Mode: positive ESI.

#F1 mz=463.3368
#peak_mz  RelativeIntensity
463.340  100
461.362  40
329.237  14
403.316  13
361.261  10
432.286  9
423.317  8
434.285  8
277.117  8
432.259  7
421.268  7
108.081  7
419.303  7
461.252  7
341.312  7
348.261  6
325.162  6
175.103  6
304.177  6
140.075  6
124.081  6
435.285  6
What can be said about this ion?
Precursor loses C2H4O2 to 403.316. By mass alone: 108.081 C7H10N+. Retention time: 8.0 min.

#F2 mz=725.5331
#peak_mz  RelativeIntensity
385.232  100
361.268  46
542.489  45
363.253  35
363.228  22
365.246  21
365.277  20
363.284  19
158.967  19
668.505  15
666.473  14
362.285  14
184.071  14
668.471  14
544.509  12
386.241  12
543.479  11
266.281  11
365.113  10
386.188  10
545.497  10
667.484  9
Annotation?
Ion formula probably C41H75NO7P+. The selected precursor is its M+1 isotope peak. Confidence 0.71. Retention time: 7.9 min.

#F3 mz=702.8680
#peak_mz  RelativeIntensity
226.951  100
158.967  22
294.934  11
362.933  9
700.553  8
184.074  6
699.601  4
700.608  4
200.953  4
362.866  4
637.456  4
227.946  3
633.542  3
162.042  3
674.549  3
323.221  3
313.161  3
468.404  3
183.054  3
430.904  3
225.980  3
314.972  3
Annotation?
Reads as salt cluster ion (C10O10F15Na6+). Confidence 0.64. Retention time: 10.3 min.

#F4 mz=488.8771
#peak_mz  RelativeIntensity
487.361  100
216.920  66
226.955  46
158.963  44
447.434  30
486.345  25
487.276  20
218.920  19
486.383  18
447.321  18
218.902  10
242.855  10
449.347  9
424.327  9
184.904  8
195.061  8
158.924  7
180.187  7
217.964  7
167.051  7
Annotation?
Likely inorganic or metal-containing ion. A better scan would help confirm this. Confidence 0.63. Retention time: 9.1 min.

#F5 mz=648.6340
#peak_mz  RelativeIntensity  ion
264.266  100  C18H34N+
265.271  23
282.278  18  C18H36NO+
226.950  13
252.264  11
158.964  7
630.609  6
645.601  6
176.067  5
283.256  5
645.547  4
609.473  3
243.954  3
264.183  3
646.603  3
376.346  2
198.223  2
362.909  2
526.405  2
253.278  2
Best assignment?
Ion formula probably C42H82NO3+. Likely class: Sphingolipids. Confidence 0.72. Retention time: 11.5 min.

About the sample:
Source given for the study: animalia
Mass spectrometer: maXis
Preparation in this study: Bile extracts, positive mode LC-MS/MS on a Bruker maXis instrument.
Material: bile
Method: positive mode LC-MS/MS, maXis
Dataset: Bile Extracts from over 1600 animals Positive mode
Keywords: Bile Acids, Animals, Bile Salts
